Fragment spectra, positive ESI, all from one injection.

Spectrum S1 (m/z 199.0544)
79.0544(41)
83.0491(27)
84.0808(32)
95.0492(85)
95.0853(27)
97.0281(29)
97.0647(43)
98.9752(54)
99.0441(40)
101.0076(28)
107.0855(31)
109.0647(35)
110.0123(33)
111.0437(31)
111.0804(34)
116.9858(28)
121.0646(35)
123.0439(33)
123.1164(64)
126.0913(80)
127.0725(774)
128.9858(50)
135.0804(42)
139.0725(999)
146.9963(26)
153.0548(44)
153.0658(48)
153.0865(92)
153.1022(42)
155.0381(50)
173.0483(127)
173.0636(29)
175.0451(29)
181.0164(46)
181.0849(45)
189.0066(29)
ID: Fragments with one fitting formula: 95.0492 C6H7O+. Formula: undetermined. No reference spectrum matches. Retention 0.5 min.

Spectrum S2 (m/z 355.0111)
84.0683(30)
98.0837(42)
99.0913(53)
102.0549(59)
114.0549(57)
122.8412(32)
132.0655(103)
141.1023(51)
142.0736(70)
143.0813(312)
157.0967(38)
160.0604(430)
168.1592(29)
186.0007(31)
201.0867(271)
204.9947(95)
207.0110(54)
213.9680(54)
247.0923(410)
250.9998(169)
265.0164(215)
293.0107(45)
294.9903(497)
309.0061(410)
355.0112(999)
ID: Neutral losses: CH2O2 to 309.0061, C2H4O2 to 294.9903. Fragments with one fitting formula: 143.0813 C6H11N2O2+, 141.1023 C7H13N2O+, 132.0655 C5H10NO3+, 114.0549 C5H8NO2+, 102.0549 C4H8NO2+, 99.0913 C5H11N2+. Formula: undetermined. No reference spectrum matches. Retention 0.5 min.

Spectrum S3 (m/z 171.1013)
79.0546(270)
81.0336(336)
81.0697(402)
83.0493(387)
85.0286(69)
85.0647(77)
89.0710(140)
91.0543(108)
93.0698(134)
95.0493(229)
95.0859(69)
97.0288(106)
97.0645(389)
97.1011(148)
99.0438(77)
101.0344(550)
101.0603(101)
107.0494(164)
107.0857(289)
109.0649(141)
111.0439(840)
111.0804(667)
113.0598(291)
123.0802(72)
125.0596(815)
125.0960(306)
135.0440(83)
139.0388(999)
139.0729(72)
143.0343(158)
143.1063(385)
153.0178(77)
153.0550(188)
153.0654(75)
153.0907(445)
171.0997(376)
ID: Neutral losses: H2O to 153.0907, CO to 143.1063, C2H6O to 125.0596, C2H4O2 to 111.0804. Likely formula C9H14O3 ([M+H]+, ion C9H15O3+). Confidence 0.85. Retention 0.6 min.
Possible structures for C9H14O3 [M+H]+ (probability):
4-hydroxybut-2-enyl 2-methylbut-2-enoate, CC=C(C)C(=O)OCC=CCO, p=0.15
4-hydroxybut-2-enyl 3-methylbut-2-enoate, CC(C)=CC(=O)OCC=CCO, p=0.06
other, p=0.79

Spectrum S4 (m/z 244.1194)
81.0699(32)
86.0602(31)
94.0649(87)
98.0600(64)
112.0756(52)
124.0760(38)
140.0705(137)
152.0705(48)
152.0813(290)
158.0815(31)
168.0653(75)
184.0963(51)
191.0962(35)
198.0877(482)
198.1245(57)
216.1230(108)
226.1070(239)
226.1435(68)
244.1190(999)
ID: Best ion formula, uncertain: C11H18NO5+. Confidence 0.82. Retention 0.6 min.

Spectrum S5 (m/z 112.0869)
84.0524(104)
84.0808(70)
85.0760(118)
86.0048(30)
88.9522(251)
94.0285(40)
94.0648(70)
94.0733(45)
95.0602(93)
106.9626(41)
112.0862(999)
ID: Neutral losses: NH3 to 95.0602, HCN to 85.0760. Likely formula C5H9N3 ([M+H]+, ion C5H10N3+). Retention 0.6 min.

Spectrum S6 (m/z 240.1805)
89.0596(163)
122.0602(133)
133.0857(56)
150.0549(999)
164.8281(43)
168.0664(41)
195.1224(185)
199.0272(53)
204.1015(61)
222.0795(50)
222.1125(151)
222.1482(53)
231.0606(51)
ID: Neutral losses: C2H7N to 195.1224. Ion formula C10H26NO5+; adduct and structure open. A better scan would help confirm this. Retention 0.6 min.

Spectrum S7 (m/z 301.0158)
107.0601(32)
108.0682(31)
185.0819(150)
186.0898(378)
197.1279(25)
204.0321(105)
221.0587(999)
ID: Neutral losses: SO3 to 221.0587. Candidate ion formulas, none certain: C10H10ClN4O3S+ 0.09. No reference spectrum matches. Retention 0.6 min.

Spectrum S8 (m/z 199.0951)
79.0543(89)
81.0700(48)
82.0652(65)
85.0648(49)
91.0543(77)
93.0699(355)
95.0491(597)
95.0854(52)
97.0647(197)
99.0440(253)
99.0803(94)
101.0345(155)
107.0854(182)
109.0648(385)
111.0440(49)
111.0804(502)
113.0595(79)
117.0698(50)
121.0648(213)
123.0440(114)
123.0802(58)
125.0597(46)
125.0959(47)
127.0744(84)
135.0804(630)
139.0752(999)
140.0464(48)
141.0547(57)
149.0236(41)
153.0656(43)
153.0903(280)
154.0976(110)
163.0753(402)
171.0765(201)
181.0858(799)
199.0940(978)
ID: Neutral losses: CH2O2 to 153.0903, C2H4O2 to 139.0752. Fragments with one fitting formula: 171.0765 C7H11N2O3+, 121.0648 C8H9O+, 111.0804 C7H11O+, 109.0648 C7H9O+, 99.0440 C5H7O2+, 97.0647 C6H9O+, 95.0491 C6H7O+, 93.0699 C7H9+. Formula: undetermined. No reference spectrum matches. Retention 0.7 min.

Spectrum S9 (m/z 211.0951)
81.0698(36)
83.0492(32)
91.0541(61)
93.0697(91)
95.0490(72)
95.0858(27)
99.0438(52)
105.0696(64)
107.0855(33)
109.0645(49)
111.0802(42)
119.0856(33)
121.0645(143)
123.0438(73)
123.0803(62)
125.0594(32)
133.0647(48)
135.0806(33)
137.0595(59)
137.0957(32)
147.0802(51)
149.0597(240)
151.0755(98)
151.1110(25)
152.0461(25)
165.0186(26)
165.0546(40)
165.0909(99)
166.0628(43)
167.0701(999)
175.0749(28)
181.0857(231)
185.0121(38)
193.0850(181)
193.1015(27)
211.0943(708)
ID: Neutral losses: H2O to 193.0850, CH2O to 181.0857. Fragments with one fitting formula: 151.0755 C9H11O2+, 123.0438 C7H7O2+, 121.0645 C8H9O+, 105.0696 C8H9+, 99.0438 C5H7O2+, 95.0490 C6H7O+, 93.0697 C7H9+, 91.0541 C7H7+. Formula: undetermined. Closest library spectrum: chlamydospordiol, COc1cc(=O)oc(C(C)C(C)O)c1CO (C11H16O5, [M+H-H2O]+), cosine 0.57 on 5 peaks; too weak to name it. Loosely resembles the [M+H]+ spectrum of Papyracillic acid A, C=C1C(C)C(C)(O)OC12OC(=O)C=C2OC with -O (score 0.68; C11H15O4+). Retention 0.7 min.

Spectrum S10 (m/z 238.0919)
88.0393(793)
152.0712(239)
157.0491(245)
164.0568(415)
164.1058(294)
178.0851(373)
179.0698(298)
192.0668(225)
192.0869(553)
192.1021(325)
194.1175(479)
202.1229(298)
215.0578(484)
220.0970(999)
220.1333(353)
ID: Neutral losses: CH2O2 to 192.0869. Fragments with one fitting formula: 152.0712 C8H10NO2+, 88.0393 C3H6NO2+. Formula: undetermined. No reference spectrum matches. Retention 0.7 min.

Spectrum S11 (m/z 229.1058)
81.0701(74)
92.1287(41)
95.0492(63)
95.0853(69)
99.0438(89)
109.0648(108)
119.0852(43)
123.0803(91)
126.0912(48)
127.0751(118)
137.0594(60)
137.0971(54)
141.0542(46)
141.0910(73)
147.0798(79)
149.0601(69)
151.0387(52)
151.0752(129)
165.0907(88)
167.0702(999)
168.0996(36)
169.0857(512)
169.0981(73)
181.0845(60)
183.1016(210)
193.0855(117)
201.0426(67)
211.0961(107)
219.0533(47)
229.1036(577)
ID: Neutral losses: H2O to 211.0961, 2 H2O to 193.0855, CH2O2 to 183.1016, C2H4O2 to 169.0857. Fragments with one fitting formula: 141.0910 C8H13O2+, 127.0751 C7H11O2+, 109.0648 C7H9O+, 99.0438 C5H7O2+, 95.0853 C7H11+, 95.0492 C6H7O+, 81.0701 C6H9+. Candidate ion formulas, none certain: C11H17O5+ 0.87. The first would be C11H16O5 as [M+H]+. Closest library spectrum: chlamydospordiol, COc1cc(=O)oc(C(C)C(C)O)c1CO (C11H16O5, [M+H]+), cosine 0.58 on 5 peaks; too weak to name it. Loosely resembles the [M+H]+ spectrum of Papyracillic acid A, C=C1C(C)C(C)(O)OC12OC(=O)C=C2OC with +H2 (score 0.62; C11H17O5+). Retention 0.7 min.

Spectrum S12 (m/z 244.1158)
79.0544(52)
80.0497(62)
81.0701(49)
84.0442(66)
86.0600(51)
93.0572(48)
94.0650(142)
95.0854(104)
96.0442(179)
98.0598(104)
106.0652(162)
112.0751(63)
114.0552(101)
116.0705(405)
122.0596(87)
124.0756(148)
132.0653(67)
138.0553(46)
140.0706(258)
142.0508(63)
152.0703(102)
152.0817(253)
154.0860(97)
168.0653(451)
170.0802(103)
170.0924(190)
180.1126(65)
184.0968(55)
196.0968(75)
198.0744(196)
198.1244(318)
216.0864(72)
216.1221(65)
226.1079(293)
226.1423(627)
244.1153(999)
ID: Neutral losses: CO to 216.1221, C2H6O to 198.0744. Fragments with one fitting formula: 168.0653 C8H10NO3+, 152.0817 C7H10N3O+, 124.0756 C7H10NO+, 116.0705 C5H10NO2+, 106.0652 C7H8N+, 98.0598 C5H8NO+, 96.0442 C5H6NO+, 94.0650 C6H8N+. Formula: undetermined. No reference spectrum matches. Retention 0.7 min.

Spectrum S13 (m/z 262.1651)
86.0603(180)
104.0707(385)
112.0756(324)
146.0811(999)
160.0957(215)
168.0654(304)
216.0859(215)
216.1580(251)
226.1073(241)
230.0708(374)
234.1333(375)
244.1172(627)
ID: Neutral losses: C2H4 to 234.1333. Best ion formula, uncertain: C12H24NO5+. Confidence 0.81. Retention 0.7 min.

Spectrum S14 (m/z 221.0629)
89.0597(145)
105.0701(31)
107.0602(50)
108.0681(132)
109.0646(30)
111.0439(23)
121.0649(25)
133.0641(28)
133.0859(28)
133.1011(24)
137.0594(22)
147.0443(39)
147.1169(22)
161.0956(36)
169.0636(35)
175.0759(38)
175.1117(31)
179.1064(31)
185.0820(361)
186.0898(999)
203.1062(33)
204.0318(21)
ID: Fragments with one fitting formula: 89.0597 C4H9O2+. Formula: undetermined. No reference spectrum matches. Retention 0.8 min.

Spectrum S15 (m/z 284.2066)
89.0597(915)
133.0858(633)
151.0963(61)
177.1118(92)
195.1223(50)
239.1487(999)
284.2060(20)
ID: Neutral losses: C2H7N to 239.1487. Tentatively 3,6,9,12,15-Pentaoxaheptadecan-1-ol, CCOCCOCCOCCOCCOCCO (C12H26O6, [M+NH4]+). Confidence 0.55. Retention 0.8 min.
Possible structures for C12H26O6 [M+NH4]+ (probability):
3,6,9,12,15-Pentaoxaheptadecan-1-ol, CCOCCOCCOCCOCCOCCO, p=0.55
other, p=0.45

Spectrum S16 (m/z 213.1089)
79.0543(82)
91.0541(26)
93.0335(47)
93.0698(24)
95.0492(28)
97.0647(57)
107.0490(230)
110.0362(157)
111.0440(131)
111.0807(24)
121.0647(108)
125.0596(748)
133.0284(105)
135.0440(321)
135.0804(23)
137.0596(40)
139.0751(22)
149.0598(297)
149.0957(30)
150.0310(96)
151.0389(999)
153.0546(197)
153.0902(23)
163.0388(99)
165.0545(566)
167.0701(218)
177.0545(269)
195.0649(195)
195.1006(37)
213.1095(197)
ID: Best ion formula, uncertain: C9H18NaO4+. This spectrum alone may not be enough to confirm it. Much of the strong signal is not assigned to this ion. Retention 0.8 min.

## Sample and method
Study organism: Homo sapiens
Acquired on: Q Exactive
Sample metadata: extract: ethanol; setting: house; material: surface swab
Dataset: Homechem LCMS data
MassIVE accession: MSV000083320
